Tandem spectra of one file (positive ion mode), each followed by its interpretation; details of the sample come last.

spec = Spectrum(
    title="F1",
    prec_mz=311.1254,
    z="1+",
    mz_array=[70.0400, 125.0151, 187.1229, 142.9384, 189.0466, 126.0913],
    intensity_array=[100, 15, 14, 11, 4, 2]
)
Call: Best ion formula, uncertain: C17H20NaO4+. This ion alone may not settle the call. RT = 1094 s

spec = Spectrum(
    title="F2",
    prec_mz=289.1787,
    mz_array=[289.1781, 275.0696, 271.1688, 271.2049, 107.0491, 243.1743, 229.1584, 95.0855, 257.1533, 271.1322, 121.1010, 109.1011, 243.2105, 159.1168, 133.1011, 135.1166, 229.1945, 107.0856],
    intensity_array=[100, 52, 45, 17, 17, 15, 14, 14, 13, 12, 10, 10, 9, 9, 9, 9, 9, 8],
    ion=["precursor", "", "C18H23O2+ (H2O lost)", "", "C7H7O+", "C17H23O+ (CH2O2 lost)", "C16H21O+ (C2H4O2 lost)", "C7H11+", "C17H21O2+ (CH4O lost)", "", "C9H13+", "C8H13+", "", "C12H15+", "C10H13+", "C10H15+", "", "C8H11+"]
)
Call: Best ion formula, uncertain: C18H25O3+. RT = 1096 s

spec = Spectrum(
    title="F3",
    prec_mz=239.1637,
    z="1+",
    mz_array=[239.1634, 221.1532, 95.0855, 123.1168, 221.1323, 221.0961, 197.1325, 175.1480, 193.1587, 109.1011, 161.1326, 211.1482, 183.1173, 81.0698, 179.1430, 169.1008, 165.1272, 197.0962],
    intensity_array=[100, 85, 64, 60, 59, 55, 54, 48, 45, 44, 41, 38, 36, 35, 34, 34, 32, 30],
    ion=["precursor", "C14H21O2+ (H2O lost)", "C7H11+", "C9H15+", "", "", "", "C13H19+ (CH2O2 + H2O lost)", "C13H21O+ (CH2O2 lost)", "C8H13+", "C12H17+ (C2H6O3 lost)", "", "", "C6H9+", "C12H19O+ (C2H4O2 lost)", "C13H13+ (CH10O3 lost)", "C11H17O+ (C3H6O2 lost)", ""]
)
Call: C14H23O3+; most likely C14H22O3 as [M+H]+. No structure assigned. RT = 1095 s

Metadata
Instrument: Q Exactive HF
Material: river surface water
Method: LC-HRMS Q Exactive HF, positive mode
Extract: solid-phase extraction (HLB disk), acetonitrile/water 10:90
Setting: river, Luxembourg monitoring
Study: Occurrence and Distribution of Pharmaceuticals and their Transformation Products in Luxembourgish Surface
